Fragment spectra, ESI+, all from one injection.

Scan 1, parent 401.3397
**very strong** 137.0600 [C8H9O2+]
**medium** 151.0731 163.0709 177.0883 191.1062 [C12H15O2+] 382.3207 399.2687 399.3157 401.3416 [C27H45O2+ precursor]
**weak** 97.0651 [C6H9O+] 97.0992 111.1231 164.0840 381.3171
Call: Ion formula probably C27H45O2+. A better scan would help confirm this. It comes off at 7.5 min.

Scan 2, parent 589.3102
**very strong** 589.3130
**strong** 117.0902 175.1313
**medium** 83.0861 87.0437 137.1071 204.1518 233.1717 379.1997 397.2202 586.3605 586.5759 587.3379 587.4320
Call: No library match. Formula: undetermined. By mass alone: 137.1071 C8H13N2+, 87.0437 C4H7O2+, 83.0861 C6H11+. It comes off at 7.4 min.

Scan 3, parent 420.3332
**very strong** 171.1371 [C10H19O2+]
**medium** 84.0892 97.0632 99.1180 111.0814 114.1125 118.0153 172.1409 195.1304 327.2303 377.3262 [C21H45O5+ (loss of HNCO)] 403.2979 418.2973 420.3389
Call: Tentatively Triethylene glycol bis(2-ethylhexanoate), CCCCC(CC)C(=O)OCCOCCOCCOC(=O)C(CC)CCCC or a related isomer (C22H42O6, [M+NH4]+). A better scan would help confirm this. It comes off at 7.3 min.
Chance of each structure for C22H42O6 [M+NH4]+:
  Triethylene glycol bis(2-ethylhexanoate), CCCCC(CC)C(=O)OCCOCCOCCOC(=O)C(CC)CCCC, p=11%
  other, p=89%

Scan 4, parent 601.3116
**very strong** 601.3127 [C28H51NaO10P+ precursor]
**medium** 315.0974 527.2383 [C24H41NaO9P+ (loss of C4H10O)] 545.2501 [C24H43NaO10P+ (loss of C4H8)]
**weak** 179.0679 [C8H12NaO3+] 259.0352 316.0998 443.1822 [C19H33NaO8P+] 471.1765 [C20H33NaO9P+] 499.2452 500.2479 501.2584 528.2419 546.2515
Call: Ion C28H51NaO10P+, likely [M+Na]+ of C28H51O10P; structure open. It comes off at 7.3 min.

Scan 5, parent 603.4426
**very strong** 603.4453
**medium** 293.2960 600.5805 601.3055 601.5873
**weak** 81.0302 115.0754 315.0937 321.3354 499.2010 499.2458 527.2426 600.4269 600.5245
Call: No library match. Formula: undetermined. By mass alone: 115.0754 C6H11O2+. It comes off at 7.5 min.

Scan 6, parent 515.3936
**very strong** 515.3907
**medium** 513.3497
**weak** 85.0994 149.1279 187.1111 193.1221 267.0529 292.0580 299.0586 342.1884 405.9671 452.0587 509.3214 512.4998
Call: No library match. Formula: undetermined. By mass alone: 149.1279 C6H17N2O2+. It comes off at 7.6 min.

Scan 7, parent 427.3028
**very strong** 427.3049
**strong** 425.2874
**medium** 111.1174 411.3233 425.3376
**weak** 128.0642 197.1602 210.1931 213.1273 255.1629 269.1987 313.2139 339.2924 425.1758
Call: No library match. Formula: undetermined. By mass alone: 111.1174 C8H15+. It comes off at 7.3 min.

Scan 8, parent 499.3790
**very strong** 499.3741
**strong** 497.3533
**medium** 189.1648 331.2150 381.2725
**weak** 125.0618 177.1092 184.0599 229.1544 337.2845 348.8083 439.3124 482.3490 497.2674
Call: Ion formula probably C30H52NaO4+. A better scan would help confirm this. It comes off at 7.4 min.

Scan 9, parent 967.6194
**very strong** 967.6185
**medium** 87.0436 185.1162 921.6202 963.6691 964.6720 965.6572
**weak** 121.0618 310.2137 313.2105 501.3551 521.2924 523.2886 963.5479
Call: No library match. Formula: undetermined. By mass alone: 87.0436 C4H7O2+. It comes off at 7.3 min.

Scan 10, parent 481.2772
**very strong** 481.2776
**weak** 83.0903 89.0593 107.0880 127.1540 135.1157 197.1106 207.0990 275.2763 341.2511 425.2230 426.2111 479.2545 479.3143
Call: Ion formula probably C24H42NaO8+. This ion alone may not settle the call. It comes off at 7.4 min.

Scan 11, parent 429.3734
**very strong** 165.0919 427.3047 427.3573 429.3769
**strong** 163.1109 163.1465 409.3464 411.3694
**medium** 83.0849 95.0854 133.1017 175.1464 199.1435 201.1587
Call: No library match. Formula: undetermined. By mass alone: 133.1017 C10H13+, 95.0854 C7H11+, 83.0849 C6H11+. It comes off at 7.4 min.

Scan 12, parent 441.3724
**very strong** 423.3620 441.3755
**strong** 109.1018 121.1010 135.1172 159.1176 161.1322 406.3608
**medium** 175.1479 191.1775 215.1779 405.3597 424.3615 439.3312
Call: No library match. Formula candidates: C30H49O2+, score 0.95. If C30H49O2+: main product ions: 423.3620 C30H47O+, 175.1479 C13H19+, 161.1322 C12H17+, 159.1176 C12H15+, 135.1172 C10H15+, 121.1010 C9H13+, 109.1018 C8H13+. Mass differences fit H2O to 423.3620. It comes off at 7.5 min.

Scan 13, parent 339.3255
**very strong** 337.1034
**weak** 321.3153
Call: The ion is C22H43O2+. A better scan would help confirm this. Much of the strong signal is not assigned to this ion. It comes off at 7.5 min.

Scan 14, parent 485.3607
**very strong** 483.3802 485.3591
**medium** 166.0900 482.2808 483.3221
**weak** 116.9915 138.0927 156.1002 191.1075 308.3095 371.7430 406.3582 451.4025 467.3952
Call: Ion formula probably C31H49O4+. A better scan would help confirm this. It comes off at 7.4 min.

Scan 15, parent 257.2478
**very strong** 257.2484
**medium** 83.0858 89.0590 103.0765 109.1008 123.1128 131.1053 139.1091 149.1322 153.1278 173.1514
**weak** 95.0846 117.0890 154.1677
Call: The ion is C16H33O2+. It comes off at 7.5 min.

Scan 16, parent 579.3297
**very strong** 235.0006 [C7H8O7P+] 262.9953 [C8H8O8P+] 579.3300 [C28H52O10P+ precursor]
**strong** 180.9894 [C4H6O6P+] 216.9904 [C7H6O6P+] 449.1931 [C20H34O9P+] 505.2567 [C24H42O9P+ (loss of C4H10O)]
**medium** 145.0051 [C5H6O3P+] 152.9941 [C3H6O5P+] 162.9792 [C4H4O5P+] 188.9951 [C6H6O5P+] 244.9852 [C8H6O7P+] 319.0554 523.2689 [C24H44O10P+ (loss of C4H8)]
Call: Ion formula probably C28H52O10P+. It comes off at 7.3 min.

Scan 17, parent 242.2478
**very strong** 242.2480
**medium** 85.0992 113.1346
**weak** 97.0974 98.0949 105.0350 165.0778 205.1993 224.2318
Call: The ion is C15H32NO+. A better scan would help confirm this. It comes off at 7.5 min.

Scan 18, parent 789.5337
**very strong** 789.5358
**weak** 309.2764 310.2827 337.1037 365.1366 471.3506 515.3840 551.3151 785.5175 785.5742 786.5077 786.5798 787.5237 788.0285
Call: The ion is C40H78NaO13+. This ion alone may not settle the call. It comes off at 7.5 min.

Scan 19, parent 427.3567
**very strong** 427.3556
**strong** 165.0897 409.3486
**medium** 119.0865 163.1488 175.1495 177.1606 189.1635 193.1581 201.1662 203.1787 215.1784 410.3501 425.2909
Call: The ion is C29H47O2+. A better scan would help confirm this. It comes off at 7.4 min.

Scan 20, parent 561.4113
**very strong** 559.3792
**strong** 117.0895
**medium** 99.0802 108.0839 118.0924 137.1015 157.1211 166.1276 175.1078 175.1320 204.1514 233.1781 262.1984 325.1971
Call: Ion formula probably C34H57O6+. A better scan would help confirm this. It comes off at 7.3 min.

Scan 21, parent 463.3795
**very strong** 427.3574 [C29H47O2+ (loss of 2 H2O)]
**strong** 165.0909 [C10H13O2+] 428.3604
**medium** 166.0954 191.1051 205.1205
**weak** 149.0956 163.1117 [C11H15O+] 177.0889 189.0911 203.1027 231.1340 429.3655 445.3609
Call: Ion formula probably C29H51O4+. A better scan would help confirm this. It comes off at 7.4 min.

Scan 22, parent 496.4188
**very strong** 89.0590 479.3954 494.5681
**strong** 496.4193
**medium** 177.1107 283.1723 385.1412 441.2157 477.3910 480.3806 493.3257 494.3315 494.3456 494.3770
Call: Ion formula probably C26H58NO7+. A better scan would help confirm this. It comes off at 7.2 min.

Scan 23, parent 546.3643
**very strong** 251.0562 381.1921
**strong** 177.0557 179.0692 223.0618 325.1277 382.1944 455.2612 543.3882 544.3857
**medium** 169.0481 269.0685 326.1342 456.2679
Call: Ion formula probably C28H52NO9+. This ion alone may not settle the call. It comes off at 7.5 min.

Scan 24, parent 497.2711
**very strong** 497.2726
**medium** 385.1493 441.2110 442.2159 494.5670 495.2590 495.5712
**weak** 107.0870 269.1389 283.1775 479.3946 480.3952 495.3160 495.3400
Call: Ion formula probably C28H42NaO4S+. A better scan would help confirm this. It comes off at 7.3 min.

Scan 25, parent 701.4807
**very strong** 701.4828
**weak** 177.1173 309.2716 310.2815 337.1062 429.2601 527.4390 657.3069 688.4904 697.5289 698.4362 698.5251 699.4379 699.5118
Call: Ion formula probably C36H70NaO11+. A better scan would help confirm this. It comes off at 7.6 min.

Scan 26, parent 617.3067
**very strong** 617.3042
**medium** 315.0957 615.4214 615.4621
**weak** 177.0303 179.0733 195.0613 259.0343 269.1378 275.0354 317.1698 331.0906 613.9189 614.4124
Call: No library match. Formula: undetermined. It comes off at 7.5 min.

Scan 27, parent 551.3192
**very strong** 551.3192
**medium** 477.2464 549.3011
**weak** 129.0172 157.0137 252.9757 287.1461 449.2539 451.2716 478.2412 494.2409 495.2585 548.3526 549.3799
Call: Ion formula probably C28H48NaO9+. This ion alone may not settle the call. It comes off at 7.5 min.

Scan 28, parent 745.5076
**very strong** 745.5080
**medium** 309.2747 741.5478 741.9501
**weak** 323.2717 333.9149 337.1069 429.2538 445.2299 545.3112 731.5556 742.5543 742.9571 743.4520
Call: Ion formula probably C38H74NaO12+. A better scan would help confirm this. It comes off at 7.6 min.

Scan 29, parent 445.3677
**very strong** 165.0908 [C10H13O2+] 427.3544 [C29H47O2+ (loss of H2O)]
**strong** 93.0704 [C7H9+] 428.3589 443.3190
**medium** 83.0853 [C6H11+] 137.1371 166.0930 173.1326 [C13H17+] 175.1138 219.1325 425.3761 429.3724 445.3687 [C29H49O3+ precursor]
Call: Ion formula probably C29H49O3+. Class: Prenol lipids. It comes off at 7.4 min.

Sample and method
Source: Homo sapiens
MS platform: maXis
Study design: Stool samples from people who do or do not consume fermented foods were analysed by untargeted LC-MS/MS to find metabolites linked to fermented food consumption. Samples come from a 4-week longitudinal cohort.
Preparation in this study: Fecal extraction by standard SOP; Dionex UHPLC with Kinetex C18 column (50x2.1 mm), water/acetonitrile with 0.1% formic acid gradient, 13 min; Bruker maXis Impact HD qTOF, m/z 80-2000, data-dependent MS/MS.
Material: feces
Study: Danone fermentation study
